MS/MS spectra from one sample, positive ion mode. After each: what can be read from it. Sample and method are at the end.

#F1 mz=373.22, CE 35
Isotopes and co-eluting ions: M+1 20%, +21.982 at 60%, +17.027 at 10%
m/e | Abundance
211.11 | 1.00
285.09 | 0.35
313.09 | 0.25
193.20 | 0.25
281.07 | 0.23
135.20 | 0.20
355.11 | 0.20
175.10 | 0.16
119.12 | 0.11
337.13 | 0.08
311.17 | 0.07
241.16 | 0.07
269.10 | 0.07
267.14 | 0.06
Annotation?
Best ion formula, uncertain: C19H33O7+. This spectrum alone may not be enough to confirm it. It comes off at 33.9 min.

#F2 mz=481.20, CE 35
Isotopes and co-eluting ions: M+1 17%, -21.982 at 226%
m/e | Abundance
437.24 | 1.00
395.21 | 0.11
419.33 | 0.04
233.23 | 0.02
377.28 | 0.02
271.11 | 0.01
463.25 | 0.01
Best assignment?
Best ion formula, uncertain: C22H34NaO10+. This spectrum alone may not be enough to confirm it. It comes off at 35.4 min.

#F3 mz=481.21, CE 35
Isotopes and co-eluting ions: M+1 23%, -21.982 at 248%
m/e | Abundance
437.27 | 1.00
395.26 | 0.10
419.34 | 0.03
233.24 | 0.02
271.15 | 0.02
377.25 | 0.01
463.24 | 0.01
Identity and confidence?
Best ion formula, uncertain: C22H34NaO10+. This spectrum alone may not be enough to confirm it. It comes off at 35.4 min.

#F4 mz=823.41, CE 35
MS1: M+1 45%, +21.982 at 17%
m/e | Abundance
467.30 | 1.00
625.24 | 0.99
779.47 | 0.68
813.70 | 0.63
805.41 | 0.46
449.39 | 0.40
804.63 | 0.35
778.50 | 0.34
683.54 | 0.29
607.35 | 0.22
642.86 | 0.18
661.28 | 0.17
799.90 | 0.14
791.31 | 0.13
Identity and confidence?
Best ion formula, uncertain: C42H63O16+. This spectrum alone may not be enough to confirm it. It comes off at 37.9 min.

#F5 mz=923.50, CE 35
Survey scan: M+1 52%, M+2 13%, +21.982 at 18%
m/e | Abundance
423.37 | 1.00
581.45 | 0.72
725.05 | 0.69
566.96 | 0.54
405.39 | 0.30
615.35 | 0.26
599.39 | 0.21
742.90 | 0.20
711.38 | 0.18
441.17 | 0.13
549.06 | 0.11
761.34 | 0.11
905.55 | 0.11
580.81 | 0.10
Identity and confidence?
Best ion formula, uncertain: C45H81O15P2+. This spectrum alone may not be enough to confirm it. It comes off at 43.0 min.

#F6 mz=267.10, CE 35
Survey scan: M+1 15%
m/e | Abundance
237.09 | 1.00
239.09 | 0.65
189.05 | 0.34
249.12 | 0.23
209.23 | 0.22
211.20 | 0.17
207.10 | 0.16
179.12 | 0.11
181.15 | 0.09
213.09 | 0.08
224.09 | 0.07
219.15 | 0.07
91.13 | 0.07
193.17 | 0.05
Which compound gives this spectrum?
Best ion formula, uncertain: C17H15O3+. This spectrum alone may not be enough to confirm it. It comes off at 48.7 min.

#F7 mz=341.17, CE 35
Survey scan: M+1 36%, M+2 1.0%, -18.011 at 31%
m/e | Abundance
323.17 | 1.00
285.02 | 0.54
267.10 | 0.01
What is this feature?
Best ion formula, uncertain: C21H25O4+. This spectrum alone may not be enough to confirm it. It comes off at 48.7 min.

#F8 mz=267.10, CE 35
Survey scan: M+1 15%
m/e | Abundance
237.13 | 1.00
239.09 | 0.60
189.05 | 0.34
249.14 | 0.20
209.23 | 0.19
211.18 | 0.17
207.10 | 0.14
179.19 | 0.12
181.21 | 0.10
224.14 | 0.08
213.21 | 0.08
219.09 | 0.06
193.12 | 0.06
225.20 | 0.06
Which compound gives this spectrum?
Best ion formula, uncertain: C17H15O3+. This spectrum alone may not be enough to confirm it. It comes off at 48.7 min.

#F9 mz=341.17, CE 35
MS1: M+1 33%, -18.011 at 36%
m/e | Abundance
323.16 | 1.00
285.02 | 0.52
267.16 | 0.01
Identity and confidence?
Best ion formula, uncertain: C21H25O4+. This spectrum alone may not be enough to confirm it. It comes off at 48.8 min.

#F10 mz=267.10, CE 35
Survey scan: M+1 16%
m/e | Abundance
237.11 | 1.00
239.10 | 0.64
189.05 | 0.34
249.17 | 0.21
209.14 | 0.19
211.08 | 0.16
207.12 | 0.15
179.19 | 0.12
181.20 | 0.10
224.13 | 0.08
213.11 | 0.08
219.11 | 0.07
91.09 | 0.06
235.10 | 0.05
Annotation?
Best ion formula, uncertain: C17H15O3+. This spectrum alone may not be enough to confirm it. It comes off at 48.8 min.

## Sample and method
Organisms in the study include: Glycyrrhiza glabra, Glycyrrhiza pallidiflora, Glycyrrhiza uralensis
Mass spectrometer: LTQ-FT (Thermo Fisher Scientific)
Sample metadata: tissue: leaf; isolate: KDRI2022_SE34_GP0001; organism: Glycyrrhiza pallidiflora
Dataset: Comparison of leaf metabolits among Glycyrrhiza species
